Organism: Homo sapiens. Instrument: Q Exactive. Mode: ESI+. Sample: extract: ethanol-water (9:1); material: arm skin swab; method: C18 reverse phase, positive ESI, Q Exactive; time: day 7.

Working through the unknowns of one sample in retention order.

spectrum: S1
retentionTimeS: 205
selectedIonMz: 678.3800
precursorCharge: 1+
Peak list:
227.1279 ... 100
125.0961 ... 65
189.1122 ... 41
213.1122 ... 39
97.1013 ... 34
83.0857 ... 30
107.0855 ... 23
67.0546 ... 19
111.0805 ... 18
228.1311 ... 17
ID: Low-mass fragments fit 107.0855 C8H11+, 97.1013 C7H13+, 83.0857 C6H11+, 67.0546 C5H7+. Formula candidates: C43H52NO6+ (96% of fragment height). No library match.

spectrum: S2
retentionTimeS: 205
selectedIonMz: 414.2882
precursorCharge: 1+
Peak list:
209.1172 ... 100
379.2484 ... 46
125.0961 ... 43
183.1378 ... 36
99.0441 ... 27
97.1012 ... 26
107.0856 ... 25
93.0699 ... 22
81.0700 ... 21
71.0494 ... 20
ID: Low-mass fragments fit 107.0856 C8H11+, 97.1012 C7H13+, 93.0699 C7H9+, 81.0700 C6H9+, 71.0494 C4H7O+. Formula: undetermined. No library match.

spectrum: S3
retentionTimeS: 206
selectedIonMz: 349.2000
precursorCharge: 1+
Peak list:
349.1989 ... 100 C20H29O5+ precursor
81.0701 ... 21 C6H9+
95.0855 ... 20 C7H11+
149.0598 ... 16 C9H9O2+
99.0804 ... 15 C6H11O+
155.1068 ... 14 C9H15O2+
109.1012 ... 14 C8H13+
125.0960 ... 13
93.0699 ... 13 C7H9+
99.0440 ... 12 C5H7O2+
ID: Tentative composition C20H29O5+. This scan alone may not settle the call.

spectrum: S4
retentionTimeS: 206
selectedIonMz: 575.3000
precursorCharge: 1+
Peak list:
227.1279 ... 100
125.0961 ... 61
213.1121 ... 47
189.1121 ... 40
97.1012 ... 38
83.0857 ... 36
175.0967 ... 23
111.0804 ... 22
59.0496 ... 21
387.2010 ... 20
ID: Low-mass fragments fit 97.1012 C7H13+, 83.0857 C6H11+, 59.0496 C3H7O+. Formula: undetermined. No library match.

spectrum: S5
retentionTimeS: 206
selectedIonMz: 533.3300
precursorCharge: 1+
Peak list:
125.0962 ... 100
83.0857 ... 57 C6H11+
97.1012 ... 52 C7H13+
189.1122 ... 50 C9H17O4+
227.1278 ... 48 C12H19O4+
111.0805 ... 39 C7H11O+
107.0855 ... 36 C8H11+
245.1379 ... 33 C12H21O5+
55.0548 ... 29 C4H7+
175.0965 ... 28 C8H15O4+
ID: Tentative composition C27H49O10+.

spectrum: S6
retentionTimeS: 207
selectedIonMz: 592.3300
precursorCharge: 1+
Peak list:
227.1279 ... 100 C12H19O4+
125.0961 ... 40
189.1120 ... 30 C9H17O4+
97.1012 ... 23 C7H13+
399.2378 ... 21 C21H35O7+
245.1382 ... 19 C12H21O5+
213.1122 ... 19 C11H17O4+
83.0857 ... 16 C6H11+
387.2009 ... 14 C19H31O8+
171.1015 ... 13 C9H15O3+
ID: Tentative composition C28H50NO12+.

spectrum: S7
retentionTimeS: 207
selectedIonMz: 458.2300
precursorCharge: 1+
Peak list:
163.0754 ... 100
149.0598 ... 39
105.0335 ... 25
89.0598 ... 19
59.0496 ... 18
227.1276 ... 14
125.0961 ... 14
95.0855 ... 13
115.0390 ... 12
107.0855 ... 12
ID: Low-mass fragments fit 115.0390 C5H7O3+, 107.0855 C8H11+, 95.0855 C7H11+, 89.0598 C4H9O2+, 59.0496 C3H7O+. Possible markers: 89.0598 (polyethylene glycol unit). Formula: undetermined. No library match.

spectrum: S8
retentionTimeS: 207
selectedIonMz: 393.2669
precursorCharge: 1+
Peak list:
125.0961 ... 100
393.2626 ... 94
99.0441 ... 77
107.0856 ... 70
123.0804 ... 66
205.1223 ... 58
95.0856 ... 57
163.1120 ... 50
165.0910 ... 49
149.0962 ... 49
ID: Formula candidates: C20H41O5S+ (91% of fragment height). Top candidate: [M+H]+ of C20H40O5S. Under C20H41O5S+: fragment formulas: 205.1223 C13H17O2+, 165.0910 C10H13O2+, 163.1120 C11H15O+, 149.0962 C10H13O+, 107.0856 C8H11+, 99.0441 C5H7O2+, 95.0856 C7H11+. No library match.
